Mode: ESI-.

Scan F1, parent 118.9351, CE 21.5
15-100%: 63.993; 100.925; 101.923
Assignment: Likely inorganic or metal-containing ion. The spectrum may be mixed. tR 19.2 min.

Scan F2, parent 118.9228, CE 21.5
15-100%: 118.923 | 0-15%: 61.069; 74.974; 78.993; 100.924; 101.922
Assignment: Likely inorganic or metal-containing ion. The spectrum may be mixed. tR 19.2 min.

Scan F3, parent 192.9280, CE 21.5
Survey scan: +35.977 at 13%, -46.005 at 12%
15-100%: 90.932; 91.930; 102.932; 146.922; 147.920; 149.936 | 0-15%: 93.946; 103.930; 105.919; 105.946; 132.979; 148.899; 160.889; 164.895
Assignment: Likely inorganic or metal-containing ion. tR 19.2 min.

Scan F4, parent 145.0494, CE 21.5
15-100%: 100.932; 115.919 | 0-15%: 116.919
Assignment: Likely inorganic or metal-containing ion. The spectrum may be mixed. tR 19.2 min.

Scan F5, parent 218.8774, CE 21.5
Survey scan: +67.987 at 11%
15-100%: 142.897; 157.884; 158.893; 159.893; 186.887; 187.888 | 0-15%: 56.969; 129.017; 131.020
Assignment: Likely inorganic or metal-containing ion. tR 19.2 min.

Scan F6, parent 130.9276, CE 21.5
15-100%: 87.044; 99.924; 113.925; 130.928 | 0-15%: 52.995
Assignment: Likely inorganic or metal-containing ion. The spectrum may be mixed. tR 19.2 min.

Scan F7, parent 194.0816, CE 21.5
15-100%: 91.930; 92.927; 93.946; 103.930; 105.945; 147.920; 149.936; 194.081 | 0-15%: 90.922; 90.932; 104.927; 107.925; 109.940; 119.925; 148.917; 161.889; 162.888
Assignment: Likely inorganic or metal-containing ion. The spectrum may be mixed. tR 19.2 min.

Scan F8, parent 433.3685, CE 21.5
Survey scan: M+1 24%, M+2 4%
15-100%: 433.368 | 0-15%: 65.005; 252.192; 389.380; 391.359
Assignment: Ion formula C28H49O3-; adduct and structure open. tR 19.2 min.

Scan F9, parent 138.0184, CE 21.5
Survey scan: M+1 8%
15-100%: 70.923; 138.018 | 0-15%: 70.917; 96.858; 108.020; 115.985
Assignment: Likely inorganic or metal-containing ion. tR 19.2 min.

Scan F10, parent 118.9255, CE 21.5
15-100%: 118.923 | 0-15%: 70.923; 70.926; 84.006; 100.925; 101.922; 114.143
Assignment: Likely inorganic or metal-containing ion. The spectrum may be mixed. tR 19.2 min.

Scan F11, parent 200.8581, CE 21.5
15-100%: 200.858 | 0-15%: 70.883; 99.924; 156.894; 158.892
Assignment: Likely inorganic or metal-containing ion. tR 19.2 min.

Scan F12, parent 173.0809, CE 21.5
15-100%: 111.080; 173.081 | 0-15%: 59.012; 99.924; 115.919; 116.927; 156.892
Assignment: Likely inorganic or metal-containing ion. This scan alone may not settle the call. tR 19.2 min.

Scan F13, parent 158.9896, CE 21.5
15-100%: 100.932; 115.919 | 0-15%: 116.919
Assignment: Likely inorganic or metal-containing ion. The spectrum may be mixed. tR 19.2 min.

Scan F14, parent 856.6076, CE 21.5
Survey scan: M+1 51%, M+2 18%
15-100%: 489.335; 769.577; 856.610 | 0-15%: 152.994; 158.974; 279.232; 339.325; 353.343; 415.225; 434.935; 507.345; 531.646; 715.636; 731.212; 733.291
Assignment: Ion formula C47H87NO10P-; adduct and structure open. tR 19.2 min.

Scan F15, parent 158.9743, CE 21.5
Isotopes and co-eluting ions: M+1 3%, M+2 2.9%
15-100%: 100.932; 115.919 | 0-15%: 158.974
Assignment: Likely inorganic or metal-containing ion. tR 19.2 min.

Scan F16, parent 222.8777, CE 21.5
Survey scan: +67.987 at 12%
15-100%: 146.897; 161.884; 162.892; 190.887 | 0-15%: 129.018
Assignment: Likely inorganic or metal-containing ion. tR 19.2 min.

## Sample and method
Organism: Solanum lycopersicum
Acquired on: Thermo Q Exactive Plus Orbitrap
Strain: Moneymaker
Extract: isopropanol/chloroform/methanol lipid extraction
Material: roots
Treatment: hypoxia (48 h waterlogging)
Method: C30 reversed phase, negative mode
This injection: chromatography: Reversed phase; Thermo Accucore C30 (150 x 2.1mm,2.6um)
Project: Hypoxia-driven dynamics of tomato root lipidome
